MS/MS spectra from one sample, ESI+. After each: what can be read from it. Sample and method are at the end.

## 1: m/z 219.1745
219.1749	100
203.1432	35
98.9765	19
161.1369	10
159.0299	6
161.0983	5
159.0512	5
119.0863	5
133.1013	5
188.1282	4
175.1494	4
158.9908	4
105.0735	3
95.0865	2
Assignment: Ion formula C15H23O+; adduct and structure open. A better scan would help confirm this. It comes off at 253 s.

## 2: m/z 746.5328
219.1739	100	C15H23O+
220.1776	48
729.4666	21
163.1131	5
673.4070	5
164.1152	3
204.1477	2
728.4507	2
203.1447	2
744.1366	1
Assignment: Ion formula probably C47H72NO6+. (p = 0.61). It comes off at 254 s.

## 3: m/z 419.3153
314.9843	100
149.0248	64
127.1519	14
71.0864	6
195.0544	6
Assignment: Likely formula C26H42O4 ([M+H]+, ion C26H43O4+). It comes off at 266 s.

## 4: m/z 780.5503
780.5514	100	C44H79NO8P+ precursor
184.0735	17	C5H15NO4P+
695.5012	16	C40H72O7P+
762.5568	6
721.4791	3	C41H70O8P+
636.4171	3	C36H61O7P+•
762.4963	2
512.4329	2	C30H58NO5+
195.0410	2	C6H12O5P+
639.4987	2
762.5350	1
219.1703	1
621.4953	1
Assignment: Likely formula C44H78NO8P ([M+H]+, ion C44H79NO8P+). Class: Glycerophospholipids. (p = 0.86). It comes off at 272 s.

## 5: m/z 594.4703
594.4706	100	C35H64NO6+ precursor
397.3821	79	C29H49+
184.0741	10	C9H12O4+•
565.2522	8
104.1082	6
161.1322	5	C12H17+
576.4484	4
258.1111	4
285.2513	3
133.1029	3
81.0720	2
135.1161	2
147.1190	1
457.0097	1
Assignment: [M+NH4]+ of C35H60O6; probably Daucosterol, CCC(CCC(C)C1CCC2C3CC=C4CC(OC5OC(CO)C(O)C(O)C5O)CCC4(C)C3CCC12C)C(C)C or a near isomer. (p = 0.71). It comes off at 283 s.
Possible structures for C35H60O6 [M+NH4]+ (probability): 0.45 Daucosterol, CCC(CCC(C)C1CCC2C3CC=C4CC(OC5OC(CO)C(O)C(O)C5O)CCC4(C)C3CCC12C)C(C)C | 0.55 something else

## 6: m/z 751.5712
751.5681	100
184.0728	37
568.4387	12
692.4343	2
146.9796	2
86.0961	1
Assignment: Candidate ion formulas, none certain: C41H81N2NaO6P+, score 0.16. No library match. It comes off at 312 s.

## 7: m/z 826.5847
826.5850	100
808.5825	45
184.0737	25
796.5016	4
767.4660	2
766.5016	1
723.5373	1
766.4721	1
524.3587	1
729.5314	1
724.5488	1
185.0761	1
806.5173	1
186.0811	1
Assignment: Ion formula probably C46H83NO9P+. What was isolated is the M+2 isotope of that ion. It comes off at 316 s.

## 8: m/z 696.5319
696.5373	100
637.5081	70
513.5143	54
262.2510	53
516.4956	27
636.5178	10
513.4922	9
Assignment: Ion formula probably C37H77NO8P+. What was isolated is the M+2 isotope of that ion. It comes off at 324 s.

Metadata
Organism: Homo sapiens
Method: QTOF positive mode
Material: plasma
Dataset: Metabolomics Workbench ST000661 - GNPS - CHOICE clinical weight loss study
